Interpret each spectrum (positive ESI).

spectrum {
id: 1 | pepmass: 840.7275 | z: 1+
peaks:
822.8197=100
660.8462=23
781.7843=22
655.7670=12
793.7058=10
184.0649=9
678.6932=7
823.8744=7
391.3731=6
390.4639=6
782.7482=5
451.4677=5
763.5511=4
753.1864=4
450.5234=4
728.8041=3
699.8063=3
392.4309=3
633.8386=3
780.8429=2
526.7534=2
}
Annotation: Ion formula probably C50H98NO8+. Some main peaks are unassigned, so the spectrum may be mixed. Retention 3938 s.

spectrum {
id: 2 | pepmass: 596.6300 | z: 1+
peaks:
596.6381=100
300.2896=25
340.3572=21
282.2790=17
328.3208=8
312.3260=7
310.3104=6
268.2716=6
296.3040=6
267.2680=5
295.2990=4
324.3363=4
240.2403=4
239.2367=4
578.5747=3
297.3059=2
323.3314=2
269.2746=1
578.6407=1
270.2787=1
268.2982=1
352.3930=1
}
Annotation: Reads as inorganic or metal-containing ion. A better scan would help confirm this. Retention 3939 s.

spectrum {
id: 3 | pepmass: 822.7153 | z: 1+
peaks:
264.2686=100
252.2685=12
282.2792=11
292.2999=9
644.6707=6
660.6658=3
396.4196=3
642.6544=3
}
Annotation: A weak lead: HexCer 44:1;O2, C50H97NO8, [M+H-H2O]+. Retention 3943 s.
Peaks: 252.2685 C17H34N+; 264.2686 C18H34N+; 282.2792 C18H36NO+; 292.2999 C20H38N+; 644.6707 C44H86NO+

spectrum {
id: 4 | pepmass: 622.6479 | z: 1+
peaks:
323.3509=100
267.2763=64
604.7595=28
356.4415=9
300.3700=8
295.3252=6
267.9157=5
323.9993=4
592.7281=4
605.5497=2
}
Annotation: Ion formula probably C41H84NO2+. A better scan would help confirm this. Some main peaks are unassigned, so the spectrum may be mixed. Retention 3946 s.

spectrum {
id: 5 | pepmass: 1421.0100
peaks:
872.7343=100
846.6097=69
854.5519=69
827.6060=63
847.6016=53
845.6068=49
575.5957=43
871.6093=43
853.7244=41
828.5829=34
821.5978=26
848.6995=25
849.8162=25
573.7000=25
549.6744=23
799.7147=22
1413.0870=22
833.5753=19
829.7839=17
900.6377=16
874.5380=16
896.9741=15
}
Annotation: Ion formula probably C77H148NO17P2+. Another ion of the same compound would help confirm this. Some main peaks are unassigned, so the spectrum may be mixed. Retention 3946 s.

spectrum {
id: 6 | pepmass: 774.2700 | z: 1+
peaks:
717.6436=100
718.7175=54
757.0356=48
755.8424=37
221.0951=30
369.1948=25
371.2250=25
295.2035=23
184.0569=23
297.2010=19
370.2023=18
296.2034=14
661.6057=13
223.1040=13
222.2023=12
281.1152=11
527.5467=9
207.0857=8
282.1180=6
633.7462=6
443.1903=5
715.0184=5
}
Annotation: Reads as siloxane background ion. A better scan would help confirm this. Retention 3947 s.

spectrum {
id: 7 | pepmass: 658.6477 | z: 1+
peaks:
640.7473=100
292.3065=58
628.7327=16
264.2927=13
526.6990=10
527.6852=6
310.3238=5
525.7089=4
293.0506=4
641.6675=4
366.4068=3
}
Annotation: Ion formula probably C44H84NO2+. Some main peaks are unassigned, so the spectrum may be mixed. Retention 3949 s.

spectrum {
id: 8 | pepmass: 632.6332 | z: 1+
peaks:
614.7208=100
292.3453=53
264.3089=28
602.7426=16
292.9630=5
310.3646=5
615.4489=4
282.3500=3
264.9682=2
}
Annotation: Reads as inorganic or metal-containing ion. Retention 3952 s.

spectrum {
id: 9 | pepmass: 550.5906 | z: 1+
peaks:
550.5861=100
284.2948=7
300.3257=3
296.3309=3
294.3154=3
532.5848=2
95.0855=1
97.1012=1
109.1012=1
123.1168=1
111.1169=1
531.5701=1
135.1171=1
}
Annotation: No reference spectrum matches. Candidate ion formulas, none certain: C37H76NO+ 0.89. If right, neutral C37H75NO, [M+H]+. Under C37H76NO+: fragments: 532.5848 C37H74N+, 300.3257 C19H42NO+, 296.3309 C20H42N+, 294.3154 C20H40N+, 284.2948 C18H38NO+, 135.1171 C10H15+, 123.1168 C9H15+, 111.1169 C8H15+, 109.1012 C8H13+, 97.1012 C7H13+, 95.0855 C7H11+. Retention 3958 s.

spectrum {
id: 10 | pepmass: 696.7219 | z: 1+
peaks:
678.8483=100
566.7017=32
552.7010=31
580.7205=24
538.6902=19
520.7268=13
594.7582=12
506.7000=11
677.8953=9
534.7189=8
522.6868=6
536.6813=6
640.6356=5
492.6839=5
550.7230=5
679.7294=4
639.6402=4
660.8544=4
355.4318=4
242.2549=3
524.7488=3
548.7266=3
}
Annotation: Reads as inorganic or metal-containing ion. A better scan would help confirm this. Retention 3963 s.

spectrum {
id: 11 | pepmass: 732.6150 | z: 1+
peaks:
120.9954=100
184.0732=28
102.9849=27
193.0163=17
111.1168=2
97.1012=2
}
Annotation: Ion formula probably C42H86NO6S+. Retention 3969 s.
Structure candidates for C42H82O6S [M+NH4]+, most likely first: octadecyl 3-(3-octadecoxy-3-oxopropyl)sulfonylpropanoate, CCCCCCCCCCCCCCCCCCOC(=O)CCS(=O)(=O)CCC(=O)OCCCCCCCCCCCCCCCCCC 0.24; none of these 0.76
Peaks: 102.9849 C3H3O2S+; 120.9954 C3H5O3S+; 184.0732 C9H12O4+•; 193.0163 C6H9O5S+

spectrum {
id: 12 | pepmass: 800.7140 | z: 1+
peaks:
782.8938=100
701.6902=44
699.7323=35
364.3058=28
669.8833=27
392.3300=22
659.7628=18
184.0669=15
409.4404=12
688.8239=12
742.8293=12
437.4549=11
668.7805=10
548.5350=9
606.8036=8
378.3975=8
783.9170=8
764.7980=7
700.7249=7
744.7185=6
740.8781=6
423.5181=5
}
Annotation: Ion formula probably C51H94NO5+. A better scan would help confirm this. Some main peaks are unassigned, so the spectrum may be mixed. Retention 3974 s.

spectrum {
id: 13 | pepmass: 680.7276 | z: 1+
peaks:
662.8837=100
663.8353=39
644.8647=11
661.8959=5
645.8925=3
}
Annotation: Reads as inorganic or metal-containing ion. A better scan would help confirm this. Retention 3977 s.

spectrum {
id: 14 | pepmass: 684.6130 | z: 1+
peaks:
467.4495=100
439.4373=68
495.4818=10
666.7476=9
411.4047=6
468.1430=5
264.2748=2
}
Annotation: The ion is C41H82NO6+. A better scan would help confirm this. Retention 3979 s.

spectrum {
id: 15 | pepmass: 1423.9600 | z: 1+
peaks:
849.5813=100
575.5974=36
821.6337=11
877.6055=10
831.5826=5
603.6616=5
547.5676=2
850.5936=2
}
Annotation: Ion formula probably C77H142NaO17P2+. A better scan would help confirm this. Some main peaks are unassigned, so the spectrum may be mixed. Retention 3982 s.

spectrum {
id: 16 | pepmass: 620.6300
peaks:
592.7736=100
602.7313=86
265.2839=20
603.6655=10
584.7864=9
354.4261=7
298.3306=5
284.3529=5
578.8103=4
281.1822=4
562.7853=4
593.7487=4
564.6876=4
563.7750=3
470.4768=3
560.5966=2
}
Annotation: Reads as inorganic or metal-containing ion. A better scan would help confirm this. Retention 3983 s.

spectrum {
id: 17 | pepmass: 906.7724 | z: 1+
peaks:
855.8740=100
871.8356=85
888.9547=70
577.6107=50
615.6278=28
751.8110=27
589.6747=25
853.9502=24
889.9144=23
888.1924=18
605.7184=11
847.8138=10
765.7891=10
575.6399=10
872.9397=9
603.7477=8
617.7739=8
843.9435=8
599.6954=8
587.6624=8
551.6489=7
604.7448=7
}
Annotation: Reads as siloxane background ion. A better scan would help confirm this. Retention 3986 s.

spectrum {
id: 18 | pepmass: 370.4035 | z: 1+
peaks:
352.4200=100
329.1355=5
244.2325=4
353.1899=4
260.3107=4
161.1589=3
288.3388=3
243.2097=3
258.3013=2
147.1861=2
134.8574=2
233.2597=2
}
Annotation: Ion formula probably C24H52NO+. Retention 3987 s.

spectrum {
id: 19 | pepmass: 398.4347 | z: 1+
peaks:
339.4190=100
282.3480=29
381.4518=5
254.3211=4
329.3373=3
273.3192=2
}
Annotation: The ion is C26H56NO+. A better scan would help confirm this. Some main peaks are unassigned, so the spectrum may be mixed. Retention 3989 s.

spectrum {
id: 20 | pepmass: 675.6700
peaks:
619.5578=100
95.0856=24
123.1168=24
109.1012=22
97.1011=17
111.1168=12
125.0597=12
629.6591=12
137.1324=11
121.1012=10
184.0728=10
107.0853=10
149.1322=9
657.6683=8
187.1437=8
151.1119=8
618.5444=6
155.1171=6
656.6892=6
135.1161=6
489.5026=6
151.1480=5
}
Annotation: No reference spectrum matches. Formula: undetermined. Low-mass fragments fit 151.1480 C11H19+, 149.1322 C11H17+, 137.1324 C10H17+, 123.1168 C9H15+, 121.1012 C9H13+, 111.1168 C8H15+, 109.1012 C8H13+, 107.0853 C8H11+, 97.1011 C7H13+, 95.0856 C7H11+. Retention 3990 s.

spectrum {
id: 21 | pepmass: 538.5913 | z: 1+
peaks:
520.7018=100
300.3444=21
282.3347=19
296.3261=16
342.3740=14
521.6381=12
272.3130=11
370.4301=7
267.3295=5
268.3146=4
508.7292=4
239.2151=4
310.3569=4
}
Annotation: Ion formula probably C36H76NO+. A better scan would help confirm this. Retention 3992 s.

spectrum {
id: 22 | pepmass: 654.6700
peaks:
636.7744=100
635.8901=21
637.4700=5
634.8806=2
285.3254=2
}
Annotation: Ion formula probably C42H86NO3+. The selected precursor is its M+2 isotope peak. Retention 3992 s.

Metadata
Sample origin: Homo sapiens
MS platform: LTQ Orbitrap Velos
Study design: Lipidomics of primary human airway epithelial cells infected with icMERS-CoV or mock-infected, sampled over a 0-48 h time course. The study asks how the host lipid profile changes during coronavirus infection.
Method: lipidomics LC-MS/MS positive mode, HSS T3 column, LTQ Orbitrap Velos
Time: 36 h
Material: primary human airway epithelial cells
Treatment: mock infection
Data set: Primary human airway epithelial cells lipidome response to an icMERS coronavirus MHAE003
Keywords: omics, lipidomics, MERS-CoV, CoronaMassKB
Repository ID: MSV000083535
